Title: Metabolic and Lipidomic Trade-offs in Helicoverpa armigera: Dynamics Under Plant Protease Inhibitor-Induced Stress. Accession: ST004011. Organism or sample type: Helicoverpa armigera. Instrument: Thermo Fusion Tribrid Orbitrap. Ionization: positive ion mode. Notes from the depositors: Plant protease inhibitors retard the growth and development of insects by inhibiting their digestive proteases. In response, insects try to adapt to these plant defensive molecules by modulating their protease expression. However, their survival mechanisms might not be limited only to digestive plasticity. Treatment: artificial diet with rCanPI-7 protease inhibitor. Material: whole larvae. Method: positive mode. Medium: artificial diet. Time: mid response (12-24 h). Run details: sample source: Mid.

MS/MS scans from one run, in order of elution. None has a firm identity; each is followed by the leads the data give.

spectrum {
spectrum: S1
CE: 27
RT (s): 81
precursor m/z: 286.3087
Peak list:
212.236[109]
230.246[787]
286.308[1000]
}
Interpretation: Mass differences fit C4H8 to 230.246. Ion formula probably C18H40NO+.

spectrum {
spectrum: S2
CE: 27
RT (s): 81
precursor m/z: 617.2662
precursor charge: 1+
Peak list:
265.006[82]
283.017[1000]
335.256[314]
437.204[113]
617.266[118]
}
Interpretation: Mass differences fit C6H12O6 to 437.204. Ion formula probably C27H47NaO12P+. Another ion of the same compound would help confirm this.

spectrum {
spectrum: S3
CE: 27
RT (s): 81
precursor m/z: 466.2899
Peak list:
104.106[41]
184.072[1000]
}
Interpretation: Assigned ions: 184.072 C5H15NO4P+, 104.106 C5H14NO+. Likely formula C22H44NO7P ([M+H]+, ion C22H45NO7P+).

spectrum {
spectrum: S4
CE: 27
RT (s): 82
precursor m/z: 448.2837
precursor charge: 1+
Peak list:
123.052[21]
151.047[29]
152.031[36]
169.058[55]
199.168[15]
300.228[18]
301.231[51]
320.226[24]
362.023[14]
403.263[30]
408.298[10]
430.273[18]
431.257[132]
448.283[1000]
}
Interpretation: Mass differences fit NH3 to 431.257, H2O to 430.273, CH3NO to 403.263. Ion formula C22H43NO6P+; adduct and structure open. Another ion of the same compound would help confirm this.

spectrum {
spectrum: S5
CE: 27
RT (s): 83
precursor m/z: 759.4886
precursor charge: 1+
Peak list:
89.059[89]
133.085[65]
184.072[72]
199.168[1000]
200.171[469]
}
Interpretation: Likely formula C36H68O15 ([M+NH4]+, ion C36H72NO15+). What was isolated is the M+1 isotope of that ion.

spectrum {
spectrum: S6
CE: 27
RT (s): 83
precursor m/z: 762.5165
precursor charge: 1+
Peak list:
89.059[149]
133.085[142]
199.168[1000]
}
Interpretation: Peaks explained: 199.168 C12H23O2+, 133.085 C6H13O3+, 89.059 C4H9O2+. Likely CCCCCCCCCC(=O)OCCOCCOCCOCCOCCOCCOCCOCCOCCOCCOCCOCCOCCO (C36H72O15, [M+NH4]+). Class: Fatty Acyls.
Ranked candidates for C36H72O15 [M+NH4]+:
- CCCCCCCCCC(=O)OCCOCCOCCOCCOCCOCCOCCOCCOCCOCCOCCOCCOCCO: 72%
- other: 28%

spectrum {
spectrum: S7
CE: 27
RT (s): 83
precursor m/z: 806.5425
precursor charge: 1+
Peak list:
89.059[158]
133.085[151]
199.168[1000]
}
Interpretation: Likely CCCCCCCCCC(=O)OCCOCCOCCOCCOCCOCCOCCOCCOCCOCCOCCOCCOCCOCCO (C38H76O16, [M+NH4]+).
Ranked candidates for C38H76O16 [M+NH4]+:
- CCCCCCCCCC(=O)OCCOCCOCCOCCOCCOCCOCCOCCOCCOCCOCCOCCOCCOCCO: 73%
- other: 27%

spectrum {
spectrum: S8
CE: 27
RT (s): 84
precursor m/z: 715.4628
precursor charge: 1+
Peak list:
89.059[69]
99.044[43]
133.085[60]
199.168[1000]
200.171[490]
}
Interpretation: Likely formula C34H64O14 ([M+NH4]+, ion C34H68NO14+). What was isolated is the M+1 isotope of that ion.

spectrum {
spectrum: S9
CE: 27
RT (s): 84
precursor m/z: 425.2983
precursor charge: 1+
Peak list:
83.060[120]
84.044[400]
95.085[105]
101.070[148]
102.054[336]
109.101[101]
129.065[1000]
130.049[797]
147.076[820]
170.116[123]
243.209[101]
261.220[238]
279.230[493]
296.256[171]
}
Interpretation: Mass differences fit C5H7NO3 to 296.256. By mass alone: 130.049 C5H8NO3+, 102.054 C4H8NO2+, 101.070 C4H9N2O+, 84.044 C4H6NO+, 83.060 C4H7N2+. Formula: undetermined. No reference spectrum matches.

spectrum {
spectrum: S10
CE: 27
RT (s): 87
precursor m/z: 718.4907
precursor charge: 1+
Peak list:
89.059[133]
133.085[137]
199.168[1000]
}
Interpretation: [M+NH4]+ of C34H68O14; best candidate, uncertain: CCCCCCCCCC(=O)OCCOCCOCCOCCOCCOCCOCCOCCOCCOCCOCCOCCO. Class: Fatty Acyls. This scan alone may not settle the call.
Ranked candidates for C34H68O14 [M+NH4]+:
- CCCCCCCCCC(=O)OCCOCCOCCOCCOCCOCCOCCOCCOCCOCCOCCOCCO: 57%
- other: 43%

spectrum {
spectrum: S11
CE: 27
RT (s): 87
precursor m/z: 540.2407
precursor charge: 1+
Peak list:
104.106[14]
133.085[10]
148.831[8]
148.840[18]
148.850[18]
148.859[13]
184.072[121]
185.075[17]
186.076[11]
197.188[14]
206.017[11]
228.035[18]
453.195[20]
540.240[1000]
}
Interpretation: By mass alone: 104.106 C5H14NO+. Formula: undetermined. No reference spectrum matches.

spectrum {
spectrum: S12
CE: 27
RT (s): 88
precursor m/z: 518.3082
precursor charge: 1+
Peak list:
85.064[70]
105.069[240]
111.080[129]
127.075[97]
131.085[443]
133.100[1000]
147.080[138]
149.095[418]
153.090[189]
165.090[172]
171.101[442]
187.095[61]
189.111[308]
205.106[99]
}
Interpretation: By mass alone: 133.100 C10H13+, 131.085 C10H11+, 105.069 C8H9+. Ranked ion formulas (unconfirmed): C27H45NNaO7+ (100% of fragment height); C29H44NO7+ (97% of fragment height). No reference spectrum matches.

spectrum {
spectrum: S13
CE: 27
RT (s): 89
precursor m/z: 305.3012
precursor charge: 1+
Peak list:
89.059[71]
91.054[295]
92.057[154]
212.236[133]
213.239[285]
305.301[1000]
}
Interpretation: Ion formula probably C21H38N+. What was isolated is the M+1 isotope of that ion.

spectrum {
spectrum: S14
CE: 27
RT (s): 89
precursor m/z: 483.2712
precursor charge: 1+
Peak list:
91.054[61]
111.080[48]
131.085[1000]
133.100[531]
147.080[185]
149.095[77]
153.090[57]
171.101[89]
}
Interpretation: By mass alone: 133.100 C10H13+, 131.085 C10H11+, 91.054 C7H7+. Ranked ion formulas (unconfirmed): C22H44O9P+ (100% of fragment height); C24H39N2O8+ (100% of fragment height); C29H39O6+ (98% of fragment height). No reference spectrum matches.

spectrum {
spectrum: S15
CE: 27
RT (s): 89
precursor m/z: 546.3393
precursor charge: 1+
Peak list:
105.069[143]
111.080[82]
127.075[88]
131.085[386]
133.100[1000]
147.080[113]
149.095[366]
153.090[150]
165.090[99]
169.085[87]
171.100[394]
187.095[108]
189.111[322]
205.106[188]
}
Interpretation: By mass alone: 133.100 C10H13+, 131.085 C10H11+, 105.069 C8H9+. Ranked ion formulas (unconfirmed): C31H48NO7+ (100% of fragment height). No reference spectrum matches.

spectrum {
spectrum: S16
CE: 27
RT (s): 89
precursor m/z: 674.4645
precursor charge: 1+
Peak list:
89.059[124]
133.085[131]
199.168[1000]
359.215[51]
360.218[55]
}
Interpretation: Likely CCCCCCCCCC(=O)OCCOCCOCCOCCOCCOCCOCCOCCOCCOCCOCCO (C32H64O13, [M+NH4]+). Class: Fatty Acyls.
Ranked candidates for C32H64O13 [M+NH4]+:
- CCCCCCCCCC(=O)OCCOCCOCCOCCOCCOCCOCCOCCOCCOCCOCCO: 74%
- other: 26%

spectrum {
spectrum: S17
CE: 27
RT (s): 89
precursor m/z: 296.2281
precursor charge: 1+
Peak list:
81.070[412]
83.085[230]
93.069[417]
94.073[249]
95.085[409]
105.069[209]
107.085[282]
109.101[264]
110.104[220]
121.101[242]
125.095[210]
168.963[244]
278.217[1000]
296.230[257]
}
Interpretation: Mass differences fit H2O to 278.217. Ion formula probably C18H31O3+. What was isolated is the M+1 isotope of that ion.

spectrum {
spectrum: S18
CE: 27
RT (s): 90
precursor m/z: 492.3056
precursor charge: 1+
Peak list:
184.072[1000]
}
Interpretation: Likely the lipid LPC 16:2 (C24H46NO7P, [M+H]+). Another ion of the same compound would help confirm this.

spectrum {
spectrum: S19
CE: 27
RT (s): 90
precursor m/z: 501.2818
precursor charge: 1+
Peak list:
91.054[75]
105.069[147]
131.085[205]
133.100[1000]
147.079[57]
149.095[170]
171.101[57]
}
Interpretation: Ion formula C25H43NO7P+; adduct and structure open. What was isolated is the M+1 isotope of that ion.

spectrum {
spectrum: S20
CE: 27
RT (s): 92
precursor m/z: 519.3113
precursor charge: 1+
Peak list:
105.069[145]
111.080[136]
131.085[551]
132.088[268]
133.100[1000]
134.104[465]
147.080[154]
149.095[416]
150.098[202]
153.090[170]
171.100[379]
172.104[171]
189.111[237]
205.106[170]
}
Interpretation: By mass alone: 133.100 C10H13+, 131.085 C10H11+, 105.069 C8H9+. Formula: undetermined. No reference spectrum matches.

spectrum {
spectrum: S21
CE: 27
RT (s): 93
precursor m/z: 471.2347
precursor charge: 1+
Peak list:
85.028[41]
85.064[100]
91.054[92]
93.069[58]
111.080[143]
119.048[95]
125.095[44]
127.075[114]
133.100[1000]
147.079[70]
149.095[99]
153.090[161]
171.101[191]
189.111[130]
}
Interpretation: By mass alone: 133.100 C10H13+, 93.069 C7H9+, 91.054 C7H7+. Ranked ion formulas (unconfirmed): C20H40O10P+ (97% of fragment height); C22H35N2O9+ (97% of fragment height). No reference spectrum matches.

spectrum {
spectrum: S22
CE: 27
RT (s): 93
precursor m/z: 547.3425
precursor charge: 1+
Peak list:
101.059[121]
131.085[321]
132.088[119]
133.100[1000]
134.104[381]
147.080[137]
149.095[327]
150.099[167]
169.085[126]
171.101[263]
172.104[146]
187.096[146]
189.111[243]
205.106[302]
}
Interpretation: By mass alone: 133.100 C10H13+, 131.085 C10H11+. Formula: undetermined. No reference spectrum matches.

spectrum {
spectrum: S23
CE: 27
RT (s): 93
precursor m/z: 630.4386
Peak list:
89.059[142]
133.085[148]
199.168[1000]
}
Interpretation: Likely CCCCCCCCCC(=O)OCCOCCOCCOCCOCCOCCOCCOCCOCCOCCO (C30H60O12, [M+NH4]+). Class: Fatty Acyls.
Ranked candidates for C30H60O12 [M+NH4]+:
- CCCCCCCCCC(=O)OCCOCCOCCOCCOCCOCCOCCOCCOCCOCCO: 74%
- other: 26%

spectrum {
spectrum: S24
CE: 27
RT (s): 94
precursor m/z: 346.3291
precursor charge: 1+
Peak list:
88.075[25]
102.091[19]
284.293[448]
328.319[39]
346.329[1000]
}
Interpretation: Tentatively 2-[2-(2-hydroxyethoxy)ethyl-tetradecylamino]ethanol, CCCCCCCCCCCCCCN(CCO)CCOCCO or a related isomer (C20H43NO3, [M+H]+). Class: Organonitrogen compounds.
Ranked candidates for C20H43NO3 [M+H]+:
- 2-[2-(2-hydroxyethoxy)ethyl-tetradecylamino]ethanol, CCCCCCCCCCCCCCN(CCO)CCOCCO: 65%
- other: 35%

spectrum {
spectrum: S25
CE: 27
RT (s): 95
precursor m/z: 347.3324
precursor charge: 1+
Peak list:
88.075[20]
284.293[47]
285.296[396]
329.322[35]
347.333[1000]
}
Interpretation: Ion formula probably C20H44NO3+. What was isolated is the M+1 isotope of that ion.

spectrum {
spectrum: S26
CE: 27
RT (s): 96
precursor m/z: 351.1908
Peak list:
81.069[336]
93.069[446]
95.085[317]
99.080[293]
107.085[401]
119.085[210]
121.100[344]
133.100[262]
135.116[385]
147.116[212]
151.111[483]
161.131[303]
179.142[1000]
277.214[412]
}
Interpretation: By mass alone: 135.116 C10H15+, 121.100 C9H13+, 107.085 C8H11+, 93.069 C7H9+, 81.069 C6H9+. Ranked ion formulas (unconfirmed): C18H27N2O5+ (94% of fragment height). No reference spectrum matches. The spectrum may be mixed.

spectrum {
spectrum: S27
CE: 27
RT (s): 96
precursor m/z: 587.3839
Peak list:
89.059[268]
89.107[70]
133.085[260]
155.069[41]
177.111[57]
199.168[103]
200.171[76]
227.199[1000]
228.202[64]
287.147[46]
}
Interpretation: By mass alone: 89.107 C4H13N2+, 89.059 C4H9O2+. Formula: undetermined. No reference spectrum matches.

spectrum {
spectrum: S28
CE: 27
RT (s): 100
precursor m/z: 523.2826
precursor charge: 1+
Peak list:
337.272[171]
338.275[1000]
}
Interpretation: Ion formula probably C26H45NaO7P+. Another ion of the same compound would help confirm this.

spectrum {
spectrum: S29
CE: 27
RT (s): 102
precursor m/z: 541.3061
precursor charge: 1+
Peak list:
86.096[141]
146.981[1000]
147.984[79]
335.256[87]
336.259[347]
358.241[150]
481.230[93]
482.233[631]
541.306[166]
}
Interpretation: Mass differences fit C3H9N to 482.233. Tentatively the lipid LPC 18:3 (C26H48NO7P, [M+Na]+). What was isolated is the M+1 isotope of that ion.
